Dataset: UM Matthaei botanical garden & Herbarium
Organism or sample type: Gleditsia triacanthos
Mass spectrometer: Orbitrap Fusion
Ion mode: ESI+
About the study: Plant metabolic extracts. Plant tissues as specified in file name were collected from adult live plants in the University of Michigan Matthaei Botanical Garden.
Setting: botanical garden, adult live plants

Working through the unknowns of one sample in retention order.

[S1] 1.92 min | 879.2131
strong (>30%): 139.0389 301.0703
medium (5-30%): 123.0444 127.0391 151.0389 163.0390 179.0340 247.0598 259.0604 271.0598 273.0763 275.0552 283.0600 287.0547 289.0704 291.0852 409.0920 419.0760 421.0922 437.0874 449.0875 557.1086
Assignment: By mass alone: 127.0391 C6H7O3+, 123.0444 C7H7O2+.

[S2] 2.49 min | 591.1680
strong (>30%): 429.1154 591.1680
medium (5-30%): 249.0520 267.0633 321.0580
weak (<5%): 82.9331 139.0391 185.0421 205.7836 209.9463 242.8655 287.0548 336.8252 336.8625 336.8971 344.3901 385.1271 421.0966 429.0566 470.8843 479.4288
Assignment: [M+Na]+ of C26H32O14; a weak lead is O=C(OCc1ccccc1)c1c(OC2OC(CO)C(O)C(O)C2O)cccc1OC1OC(CO)C(O)C(O)C1O or something close to it. Likely class: Organooxygen compounds. (p = 0.51).
Peaks: m/z 185.0421 C6H10NaO5+ | m/z 249.0520 C14H10NaO3+ | m/z 267.0633 C14H12NaO4+ | m/z 321.0580 C13H14NaO8+ | m/z 429.1154 C20H22NaO9+ | m/z 591.1680 C26H32NaO14+ (precursor)
Possible structures for C26H32O14 [M+Na]+ (probability): 14% O=C(OCc1ccccc1)c1c(OC2OC(CO)C(O)C(O)C2O)cccc1OC1OC(CO)C(O)C(O)C1O | 11% O=C(OCc1ccccc1)c1cccc(OC2OC(CO)C(O)C(O)C2O)c1OC1OC(CO)C(O)C(O)C1O | 75% other

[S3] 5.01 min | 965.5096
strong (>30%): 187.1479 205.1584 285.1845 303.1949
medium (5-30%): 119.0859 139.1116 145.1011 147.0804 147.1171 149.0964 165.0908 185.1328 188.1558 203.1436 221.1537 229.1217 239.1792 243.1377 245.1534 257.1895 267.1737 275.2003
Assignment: Ion formula probably C50H77O18+. (p = 0.67).
Peaks: m/z 119.0859 C9H11+ | m/z 139.1116 C9H15O+ | m/z 145.1011 C11H13+ | m/z 147.0804 C10H11O+ | m/z 147.1171 C11H15+ | m/z 149.0964 C10H13O+ | m/z 165.0908 C10H13O2+ | m/z 185.1328 C14H17+ | m/z 187.1479 C14H19+ | m/z 188.1558 C14H20+• | m/z 203.1436 C14H19O+ | m/z 205.1584 C14H21O+ | m/z 221.1537 C14H21O2+ | m/z 229.1217 C15H17O2+ | m/z 239.1792 C18H23+ | m/z 243.1377 C16H19O2+ | m/z 245.1534 C16H21O2+ | m/z 257.1895 C18H25O+ | m/z 267.1737 C19H23O+ | m/z 275.2003 C18H27O2+ | m/z 285.1845 C19H25O2+ | m/z 303.1949 C19H27O3+

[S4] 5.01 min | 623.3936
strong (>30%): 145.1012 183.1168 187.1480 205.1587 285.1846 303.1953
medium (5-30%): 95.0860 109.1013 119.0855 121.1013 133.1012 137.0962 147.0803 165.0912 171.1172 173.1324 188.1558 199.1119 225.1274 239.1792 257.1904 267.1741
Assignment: Ranked ion formulas (unconfirmed): C38H55O7+, score 0.65. If right, neutral C38H54O7, [M+H]+. If C38H55O7+: fragments: 303.1953 C19H27O3+, 285.1846 C19H25O2+, 267.1741 C19H23O+, 257.1904 C18H25O+, 239.1792 C18H23+, 225.1274 C16H17O+, 205.1587 C14H21O+, 199.1119 C14H15O+, 187.1480 C14H19+, 183.1168 C14H15+, 173.1324 C13H17+, 171.1172 C13H15+, 165.0912 C10H13O2+, 147.0803 C10H11O+, 145.1012 C11H13+, 137.0962 C9H13O+, 133.1012 C10H13+, 121.1013 C9H13+, 119.0855 C9H11+, 109.1013 C8H13+, 95.0860 C7H11+.

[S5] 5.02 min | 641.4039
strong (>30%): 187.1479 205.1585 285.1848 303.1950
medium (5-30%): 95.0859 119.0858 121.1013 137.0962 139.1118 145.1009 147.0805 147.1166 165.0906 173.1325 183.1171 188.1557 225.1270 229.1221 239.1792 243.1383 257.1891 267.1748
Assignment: Ranked ion formulas (unconfirmed): C38H57O8+, score 0.60. If right, neutral C38H56O8, [M+H]+. If C38H57O8+: fragments: 303.1950 C19H27O3+, 285.1848 C19H25O2+, 267.1748 C19H23O+, 243.1383 C16H19O2+, 239.1792 C18H23+, 229.1221 C15H17O2+, 225.1270 C16H17O+, 205.1585 C14H21O+, 187.1479 C14H19+, 183.1171 C14H15+, 173.1325 C13H17+, 165.0906 C10H13O2+, 147.1166 C11H15+, 147.0805 C10H11O+, 145.1009 C11H13+, 139.1118 C9H15O+, 137.0962 C9H13O+, 121.1013 C9H13+, 119.0858 C9H11+, 95.0859 C7H11+.

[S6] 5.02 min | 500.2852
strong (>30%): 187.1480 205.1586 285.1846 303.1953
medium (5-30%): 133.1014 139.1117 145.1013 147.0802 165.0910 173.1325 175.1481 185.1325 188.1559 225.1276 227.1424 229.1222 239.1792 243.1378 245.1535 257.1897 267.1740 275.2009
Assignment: Ion C25H42NO9+, likely [M+NH4]+ of C25H38O9; structure open. (p = 0.96).
Peaks: m/z 133.1014 C10H13+ | m/z 139.1117 C9H15O+ | m/z 145.1013 C11H13+ | m/z 147.0802 C10H11O+ | m/z 165.0910 C10H13O2+ | m/z 173.1325 C13H17+ | m/z 175.1481 C13H19+ | m/z 185.1325 C14H17+ | m/z 187.1480 C14H19+ | m/z 188.1559 C14H20+• | m/z 205.1586 C14H21O+ | m/z 225.1276 C16H17O+ | m/z 227.1424 C16H19O+ | m/z 229.1222 C15H17O2+ | m/z 239.1792 C18H23+ | m/z 243.1378 C16H19O2+ | m/z 245.1535 C16H21O2+ | m/z 257.1897 C18H25O+ | m/z 267.1740 C19H23O+ | m/z 275.2009 C18H27O2+ | m/z 303.1953 C19H27O3+

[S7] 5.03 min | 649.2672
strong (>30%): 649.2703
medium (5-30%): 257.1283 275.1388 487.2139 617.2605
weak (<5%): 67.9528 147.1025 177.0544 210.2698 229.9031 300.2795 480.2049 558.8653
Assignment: Neutral losses: C6H10O5 to 487.2139. By mass alone: 147.1025 C7H15O3+.

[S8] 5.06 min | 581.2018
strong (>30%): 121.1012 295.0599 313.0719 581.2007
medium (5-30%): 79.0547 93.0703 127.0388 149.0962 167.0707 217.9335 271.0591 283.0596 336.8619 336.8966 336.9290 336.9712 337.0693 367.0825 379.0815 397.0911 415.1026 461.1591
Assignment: Ion formula probably C31H33O11+. (p = 0.82).
Peaks: m/z 79.0547 C6H7+ | m/z 93.0703 C7H9+ | m/z 121.1012 C9H13+ | m/z 127.0388 C6H7O3+ | m/z 149.0962 C10H13O+ | m/z 167.0707 C9H11O3+ | m/z 283.0596 C16H11O5+ | m/z 295.0599 C17H11O5+ | m/z 313.0719 C17H13O6+ | m/z 367.0825 C20H15O7+ | m/z 379.0815 C21H15O7+ | m/z 397.0911 C21H17O8+ | m/z 415.1026 C21H19O9+ | m/z 461.1591 C27H25O7+ | m/z 581.2007 C31H33O11+ (precursor)
Possible structures for C31H34O12 [M+H-H2O]+ (probability): 30% C=CC(C)(O)CCC=C(C)C(=O)OCC1OC(c2c(O)cc(O)c3c(=O)cc(-c4ccc(O)cc4)oc23)C(O)C(O)C1O | 8% C=CC(C)(O)CCC=C(C)C(=O)OCC1OC(c2c(O)cc3oc(-c4ccc(O)cc4)cc(=O)c3c2O)C(O)C(O)C1O | 62% other
